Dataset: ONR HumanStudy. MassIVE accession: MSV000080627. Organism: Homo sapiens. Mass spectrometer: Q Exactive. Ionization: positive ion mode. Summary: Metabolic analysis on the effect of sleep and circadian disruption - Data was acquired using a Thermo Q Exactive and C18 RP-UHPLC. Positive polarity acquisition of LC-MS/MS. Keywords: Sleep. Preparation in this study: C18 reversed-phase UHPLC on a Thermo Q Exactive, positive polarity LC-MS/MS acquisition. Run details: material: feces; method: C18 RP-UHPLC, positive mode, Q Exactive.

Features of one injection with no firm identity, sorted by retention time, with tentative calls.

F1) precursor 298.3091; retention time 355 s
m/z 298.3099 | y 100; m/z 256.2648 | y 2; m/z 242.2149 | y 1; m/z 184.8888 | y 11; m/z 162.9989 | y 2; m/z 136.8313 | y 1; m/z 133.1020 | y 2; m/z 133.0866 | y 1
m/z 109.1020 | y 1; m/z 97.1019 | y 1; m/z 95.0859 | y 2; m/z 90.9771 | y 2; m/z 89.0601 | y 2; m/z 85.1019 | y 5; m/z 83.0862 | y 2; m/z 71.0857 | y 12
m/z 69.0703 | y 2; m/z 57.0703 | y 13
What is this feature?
Assigned ions: 256.2648 C16H34NO+, 85.1019 C6H13+, 71.0857 C5H11+, 57.0703 C4H9+. C19H40NO+; most likely C19H39NO as [M+H]+. No structure assigned. (p = 0.78)

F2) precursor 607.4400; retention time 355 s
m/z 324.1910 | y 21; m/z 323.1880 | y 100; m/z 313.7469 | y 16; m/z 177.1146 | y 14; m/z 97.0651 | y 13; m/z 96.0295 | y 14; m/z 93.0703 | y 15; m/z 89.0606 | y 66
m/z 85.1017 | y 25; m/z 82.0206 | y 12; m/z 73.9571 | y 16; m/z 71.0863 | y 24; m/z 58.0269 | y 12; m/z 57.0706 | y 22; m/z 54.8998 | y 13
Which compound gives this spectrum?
Main product ions: 323.1880 C18H27O5+, 93.0703 C7H9+, 89.0606 C4H9O2+, 85.1017 C6H13+, 71.0863 C5H11+, 57.0706 C4H9+. Best ion formula, uncertain: C32H63O10+. (p = 0.53).
Chance of each structure for C32H66O12 [M+H-2H2O]+: CCCCCCCCCCOCCOCCOCCOCCOCCOCCOCCOCCOCCOCCOCCO, p=0.30 | none of these, p=0.70

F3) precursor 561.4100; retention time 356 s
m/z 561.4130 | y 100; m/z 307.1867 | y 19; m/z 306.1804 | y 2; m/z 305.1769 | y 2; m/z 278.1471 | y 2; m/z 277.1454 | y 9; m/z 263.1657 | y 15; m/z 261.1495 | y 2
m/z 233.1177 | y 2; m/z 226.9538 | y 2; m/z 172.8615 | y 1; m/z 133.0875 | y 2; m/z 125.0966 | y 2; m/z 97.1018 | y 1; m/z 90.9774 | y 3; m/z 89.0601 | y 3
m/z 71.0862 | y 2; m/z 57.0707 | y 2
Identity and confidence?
Best ion formula, uncertain: C32H58NaO6+. This ion alone may not settle the call. (p = 0.52)

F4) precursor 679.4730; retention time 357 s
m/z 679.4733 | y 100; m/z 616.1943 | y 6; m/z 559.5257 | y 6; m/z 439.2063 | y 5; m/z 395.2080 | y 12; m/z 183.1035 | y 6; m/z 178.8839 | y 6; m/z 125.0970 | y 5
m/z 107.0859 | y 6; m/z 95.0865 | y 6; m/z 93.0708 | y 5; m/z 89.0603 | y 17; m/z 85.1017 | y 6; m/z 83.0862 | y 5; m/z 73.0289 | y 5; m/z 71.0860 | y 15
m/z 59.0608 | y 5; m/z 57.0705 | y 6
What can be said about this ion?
Fragments with one fitting formula: 89.0603 C4H9O2+, 71.0860 C5H11+, 57.0705 C4H9+. Commonly read as 89.0603 (polyethylene glycol unit), though other structures fit.

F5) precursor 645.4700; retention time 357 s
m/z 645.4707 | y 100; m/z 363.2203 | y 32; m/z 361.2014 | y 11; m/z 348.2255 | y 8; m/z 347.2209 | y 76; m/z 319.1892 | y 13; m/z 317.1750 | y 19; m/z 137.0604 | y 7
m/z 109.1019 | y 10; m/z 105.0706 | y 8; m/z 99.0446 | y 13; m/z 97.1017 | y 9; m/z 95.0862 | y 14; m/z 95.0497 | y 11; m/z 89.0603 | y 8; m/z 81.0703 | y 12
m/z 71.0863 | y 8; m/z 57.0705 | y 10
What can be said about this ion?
Fragments with one fitting formula: 109.1019 C8H13+, 95.0862 C7H11+, 81.0703 C6H9+.

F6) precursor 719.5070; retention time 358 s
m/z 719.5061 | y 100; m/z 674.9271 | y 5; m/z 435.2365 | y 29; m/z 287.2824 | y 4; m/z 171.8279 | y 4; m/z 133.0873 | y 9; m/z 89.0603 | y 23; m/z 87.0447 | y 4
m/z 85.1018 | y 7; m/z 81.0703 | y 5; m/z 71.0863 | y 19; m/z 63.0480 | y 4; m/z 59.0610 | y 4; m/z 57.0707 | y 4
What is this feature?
Fragments with one fitting formula: 89.0603 C4H9O2+, 85.1018 C6H13+, 71.0863 C5H11+. Commonly read as 89.0603 (polyethylene glycol unit), though other structures fit.

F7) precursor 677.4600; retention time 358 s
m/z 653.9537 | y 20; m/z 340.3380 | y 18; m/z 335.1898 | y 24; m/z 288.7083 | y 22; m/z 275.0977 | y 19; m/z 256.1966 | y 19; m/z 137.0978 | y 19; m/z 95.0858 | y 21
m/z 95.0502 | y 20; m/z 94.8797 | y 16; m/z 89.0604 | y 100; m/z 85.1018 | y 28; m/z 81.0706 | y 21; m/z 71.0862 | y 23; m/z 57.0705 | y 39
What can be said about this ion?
Fragments with one fitting formula: 89.0604 C4H9O2+, 85.1018 C6H13+, 57.0705 C4H9+. Commonly read as 89.0604 (polyethylene glycol unit), though other structures fit.

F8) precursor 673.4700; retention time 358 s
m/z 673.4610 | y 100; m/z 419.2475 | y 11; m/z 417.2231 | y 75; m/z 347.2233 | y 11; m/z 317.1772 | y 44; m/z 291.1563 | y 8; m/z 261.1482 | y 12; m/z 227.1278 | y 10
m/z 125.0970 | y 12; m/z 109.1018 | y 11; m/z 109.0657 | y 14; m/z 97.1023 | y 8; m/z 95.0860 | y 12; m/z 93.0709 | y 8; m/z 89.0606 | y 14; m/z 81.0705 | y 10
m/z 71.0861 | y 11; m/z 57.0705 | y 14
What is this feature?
Fragments with one fitting formula: 109.0657 C7H9O+, 89.0606 C4H9O2+, 57.0705 C4H9+. Commonly read as 89.0606 (polyethylene glycol unit), though other structures fit.
